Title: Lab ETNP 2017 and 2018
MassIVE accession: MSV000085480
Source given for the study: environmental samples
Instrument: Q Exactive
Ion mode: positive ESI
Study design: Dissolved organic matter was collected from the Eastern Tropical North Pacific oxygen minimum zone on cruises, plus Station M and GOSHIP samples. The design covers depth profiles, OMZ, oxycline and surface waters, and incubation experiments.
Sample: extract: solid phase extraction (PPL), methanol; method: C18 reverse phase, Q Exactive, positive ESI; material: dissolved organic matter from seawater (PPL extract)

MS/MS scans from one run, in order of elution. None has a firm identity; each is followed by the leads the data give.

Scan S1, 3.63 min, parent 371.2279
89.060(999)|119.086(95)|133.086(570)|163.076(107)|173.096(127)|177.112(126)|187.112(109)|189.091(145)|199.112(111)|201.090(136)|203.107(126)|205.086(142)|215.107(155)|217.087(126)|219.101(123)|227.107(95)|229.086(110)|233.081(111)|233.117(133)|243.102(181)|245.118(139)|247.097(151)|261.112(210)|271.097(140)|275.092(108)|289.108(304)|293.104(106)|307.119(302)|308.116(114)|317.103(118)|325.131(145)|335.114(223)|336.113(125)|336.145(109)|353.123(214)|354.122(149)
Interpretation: [M+H]+ of C16H34O9; probably Octaethylene glycol, OCCOCCOCCOCCOCCOCCOCCOCCO or a near isomer. Some main peaks are unassigned, so the spectrum may be mixed.

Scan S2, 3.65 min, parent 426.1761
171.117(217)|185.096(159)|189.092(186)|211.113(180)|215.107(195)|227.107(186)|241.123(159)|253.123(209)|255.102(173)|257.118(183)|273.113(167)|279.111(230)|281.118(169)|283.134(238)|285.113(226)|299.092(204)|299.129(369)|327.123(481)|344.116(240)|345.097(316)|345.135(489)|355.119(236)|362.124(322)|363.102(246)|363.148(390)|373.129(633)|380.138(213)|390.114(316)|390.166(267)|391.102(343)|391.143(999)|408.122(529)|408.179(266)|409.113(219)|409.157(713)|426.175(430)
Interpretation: Main product ions: 373.129 C20H21O7+, 345.135 C19H21O6+, 327.123 C19H19O5+, 299.129 C18H19O4+. Composition C20H28NO9+; not identified further.

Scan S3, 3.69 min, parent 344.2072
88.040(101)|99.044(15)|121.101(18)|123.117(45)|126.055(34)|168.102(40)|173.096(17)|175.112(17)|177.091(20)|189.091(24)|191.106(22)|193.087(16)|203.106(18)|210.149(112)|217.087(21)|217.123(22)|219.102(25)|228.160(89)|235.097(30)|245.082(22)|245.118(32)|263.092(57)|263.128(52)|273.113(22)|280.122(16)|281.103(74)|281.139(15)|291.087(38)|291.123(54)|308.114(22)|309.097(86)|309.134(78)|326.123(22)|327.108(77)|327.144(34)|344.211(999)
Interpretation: Probably not a sample metabolite as such: calcium adduct ion, CaC12H33N4O3Na+.

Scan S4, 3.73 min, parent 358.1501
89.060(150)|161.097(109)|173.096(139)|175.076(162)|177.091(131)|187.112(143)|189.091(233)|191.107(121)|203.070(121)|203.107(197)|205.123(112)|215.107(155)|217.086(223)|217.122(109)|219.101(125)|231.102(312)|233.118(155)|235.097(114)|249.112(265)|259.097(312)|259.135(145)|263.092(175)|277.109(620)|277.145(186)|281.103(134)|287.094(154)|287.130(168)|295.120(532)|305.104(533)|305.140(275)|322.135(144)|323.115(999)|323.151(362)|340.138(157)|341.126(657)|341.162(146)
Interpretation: Composition C16H24NO8+; not identified further. A better scan would help confirm this.

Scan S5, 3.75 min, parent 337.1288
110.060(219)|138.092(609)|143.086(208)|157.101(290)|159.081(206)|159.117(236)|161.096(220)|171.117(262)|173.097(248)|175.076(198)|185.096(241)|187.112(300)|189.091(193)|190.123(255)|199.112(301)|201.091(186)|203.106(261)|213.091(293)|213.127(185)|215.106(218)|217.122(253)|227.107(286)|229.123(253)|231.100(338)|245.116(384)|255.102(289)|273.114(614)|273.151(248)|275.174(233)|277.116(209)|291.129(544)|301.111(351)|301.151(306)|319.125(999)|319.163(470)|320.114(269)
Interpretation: Mass differences fit CH2O2 + H2O to 273.114, C6H10O5 to 175.076, C6H8O6 to 161.096. By mass alone: 171.117 C13H15+, 159.117 C12H15+, 157.101 C12H13+, 138.092 C8H12NO+, 110.060 C6H8NO+.

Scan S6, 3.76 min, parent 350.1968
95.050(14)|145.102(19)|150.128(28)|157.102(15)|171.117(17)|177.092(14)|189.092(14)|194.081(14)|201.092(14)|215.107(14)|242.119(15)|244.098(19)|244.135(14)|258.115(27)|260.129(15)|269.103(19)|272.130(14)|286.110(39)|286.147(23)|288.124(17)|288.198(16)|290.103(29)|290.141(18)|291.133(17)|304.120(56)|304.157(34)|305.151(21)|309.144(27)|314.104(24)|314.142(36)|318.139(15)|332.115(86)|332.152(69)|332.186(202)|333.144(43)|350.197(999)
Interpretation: Mass differences fit H2O to 332.186. Best ion formula, uncertain: C19H28NO5+. This ion alone may not settle the call.

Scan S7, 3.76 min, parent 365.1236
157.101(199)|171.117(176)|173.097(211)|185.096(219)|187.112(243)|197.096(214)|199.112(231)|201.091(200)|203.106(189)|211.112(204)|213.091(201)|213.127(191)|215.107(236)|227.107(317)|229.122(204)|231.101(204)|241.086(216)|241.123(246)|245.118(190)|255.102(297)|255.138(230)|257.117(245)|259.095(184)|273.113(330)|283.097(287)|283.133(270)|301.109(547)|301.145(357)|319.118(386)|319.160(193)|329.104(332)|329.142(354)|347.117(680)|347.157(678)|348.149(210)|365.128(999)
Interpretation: Mass differences fit CH2O2 to 319.118, CH2O2 + H2O to 301.109. Fragments: 319.118 C17H19O6+, 273.113 C16H17O4+, 227.107 C15H15O2+. Best ion formula, uncertain: C18H21O8+.

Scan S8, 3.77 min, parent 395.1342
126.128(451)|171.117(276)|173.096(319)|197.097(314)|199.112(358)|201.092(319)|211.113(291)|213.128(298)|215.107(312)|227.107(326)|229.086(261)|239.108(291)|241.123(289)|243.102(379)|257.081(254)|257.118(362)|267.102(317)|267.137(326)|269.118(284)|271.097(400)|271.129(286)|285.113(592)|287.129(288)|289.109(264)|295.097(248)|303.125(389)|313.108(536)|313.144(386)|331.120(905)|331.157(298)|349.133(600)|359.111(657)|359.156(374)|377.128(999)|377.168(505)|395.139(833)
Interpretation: Mass differences fit CH2O2 + H2O to 331.120. By mass alone: 171.117 C13H15+, 126.128 C8H16N+.

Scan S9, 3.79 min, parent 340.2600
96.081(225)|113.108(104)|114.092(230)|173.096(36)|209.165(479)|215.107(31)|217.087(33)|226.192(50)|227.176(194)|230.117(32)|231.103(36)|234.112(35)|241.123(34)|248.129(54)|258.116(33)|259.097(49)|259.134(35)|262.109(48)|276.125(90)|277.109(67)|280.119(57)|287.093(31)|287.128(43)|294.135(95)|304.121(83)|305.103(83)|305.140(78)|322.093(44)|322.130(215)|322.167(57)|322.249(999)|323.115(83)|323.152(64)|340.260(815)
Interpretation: Mass differences fit H2O to 322.249. [M+H]+ of C18H33N3O3; best candidate, uncertain: O=C1CCCCCNC(=O)CCCCCNC(=O)CCCCCN1. Likely class: Lactams.
Ranked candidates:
  O=C1CCCCCNC(=O)CCCCCNC(=O)CCCCCN1 as [M+H]+ (0.67)
  6-[6-(6-aminohexanoylamino)hexanoylamino]hexanoic acid, NCCCCCC(=O)NCCCCCC(=O)NCCCCCC(=O)O as [M+H-H2O]+ (0.03)
  something else (0.30)

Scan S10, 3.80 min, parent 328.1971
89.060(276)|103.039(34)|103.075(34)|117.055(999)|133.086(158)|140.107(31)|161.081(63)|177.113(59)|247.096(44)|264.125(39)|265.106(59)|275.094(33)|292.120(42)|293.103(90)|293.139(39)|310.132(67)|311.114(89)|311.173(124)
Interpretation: Fragments: 161.081 C7H13O4+, 133.086 C6H13O3+, 117.055 C5H9O3+, 89.060 C4H9O2+. [M+NH4]+ of C13H26O8; a weak lead is COC(=O)COCCOCCOCCOCCOCCO or something close to it.
Ranked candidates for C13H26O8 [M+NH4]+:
  COC(=O)COCCOCCOCCOCCOCCO (0.24)
  something else (0.76)

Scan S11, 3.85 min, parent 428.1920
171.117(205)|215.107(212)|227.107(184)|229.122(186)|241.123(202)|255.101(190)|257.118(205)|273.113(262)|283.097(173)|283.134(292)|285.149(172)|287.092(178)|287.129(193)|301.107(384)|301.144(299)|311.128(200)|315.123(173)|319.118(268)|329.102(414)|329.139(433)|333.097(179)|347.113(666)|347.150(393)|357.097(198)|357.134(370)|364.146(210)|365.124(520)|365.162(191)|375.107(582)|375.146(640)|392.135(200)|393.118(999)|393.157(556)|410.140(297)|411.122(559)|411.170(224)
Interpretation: C20H30NO9+; most likely C20H26O9 as [M+NH4]+. No structure assigned.

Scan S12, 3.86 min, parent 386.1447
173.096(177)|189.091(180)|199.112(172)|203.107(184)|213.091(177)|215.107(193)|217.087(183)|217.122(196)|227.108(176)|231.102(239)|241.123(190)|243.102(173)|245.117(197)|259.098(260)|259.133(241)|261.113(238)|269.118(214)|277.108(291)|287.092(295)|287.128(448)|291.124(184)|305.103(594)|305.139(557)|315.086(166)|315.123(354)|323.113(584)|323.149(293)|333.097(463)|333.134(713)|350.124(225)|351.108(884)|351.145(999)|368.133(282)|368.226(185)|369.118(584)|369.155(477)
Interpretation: Mass differences fit NH3 to 369.118, H2O + NH3 to 351.108, 2 H2O to 350.124. Composition C17H24NO9+; not identified further.

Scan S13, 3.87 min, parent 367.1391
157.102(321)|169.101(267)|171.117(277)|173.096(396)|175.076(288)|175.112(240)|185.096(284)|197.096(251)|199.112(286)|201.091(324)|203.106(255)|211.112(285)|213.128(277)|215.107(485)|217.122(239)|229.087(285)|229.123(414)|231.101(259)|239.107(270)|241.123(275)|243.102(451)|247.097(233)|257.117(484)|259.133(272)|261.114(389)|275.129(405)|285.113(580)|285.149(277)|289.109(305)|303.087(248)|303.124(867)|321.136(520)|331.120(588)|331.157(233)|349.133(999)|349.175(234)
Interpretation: Mass differences fit CH2O2 + H2O to 303.124. By mass alone: 171.117 C13H15+, 169.101 C13H13+, 157.102 C12H13+.

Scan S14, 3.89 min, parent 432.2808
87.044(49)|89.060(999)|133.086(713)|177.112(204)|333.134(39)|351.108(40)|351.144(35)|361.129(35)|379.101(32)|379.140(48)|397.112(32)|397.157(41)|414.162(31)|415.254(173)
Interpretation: Mass differences fit NH3 to 415.254. Likely Nonaethylene glycol, OCCOCCOCCOCCOCCOCCOCCOCCOCCO (C18H38O10, [M+NH4]+). Likely class: Organooxygen compounds.
Ranked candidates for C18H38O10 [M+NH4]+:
  Nonaethylene glycol, OCCOCCOCCOCCOCCOCCOCCOCCOCCO (0.86)
  something else (0.14)

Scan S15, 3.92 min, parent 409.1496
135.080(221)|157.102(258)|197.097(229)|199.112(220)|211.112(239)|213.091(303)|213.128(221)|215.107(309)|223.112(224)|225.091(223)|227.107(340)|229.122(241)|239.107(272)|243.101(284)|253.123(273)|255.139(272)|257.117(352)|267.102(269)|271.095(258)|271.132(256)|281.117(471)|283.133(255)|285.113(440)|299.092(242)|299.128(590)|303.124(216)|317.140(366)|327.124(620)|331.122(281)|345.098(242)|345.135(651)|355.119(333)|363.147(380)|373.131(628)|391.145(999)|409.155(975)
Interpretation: Mass differences fit 3 H2O to 355.119. By mass alone: 157.102 C12H13+, 135.080 C9H11O+.

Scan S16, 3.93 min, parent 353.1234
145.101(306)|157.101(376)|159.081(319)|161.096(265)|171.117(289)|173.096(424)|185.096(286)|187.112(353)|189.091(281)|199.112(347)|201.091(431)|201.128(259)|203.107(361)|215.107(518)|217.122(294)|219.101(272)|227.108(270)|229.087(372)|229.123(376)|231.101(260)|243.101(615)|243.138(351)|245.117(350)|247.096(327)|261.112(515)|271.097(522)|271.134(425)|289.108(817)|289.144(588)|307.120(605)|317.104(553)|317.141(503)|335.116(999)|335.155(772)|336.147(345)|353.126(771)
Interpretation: Mass differences fit 2 H2O to 317.104, CH2O2 + H2O to 289.108. By mass alone: 157.101 C12H13+, 145.101 C11H13+.
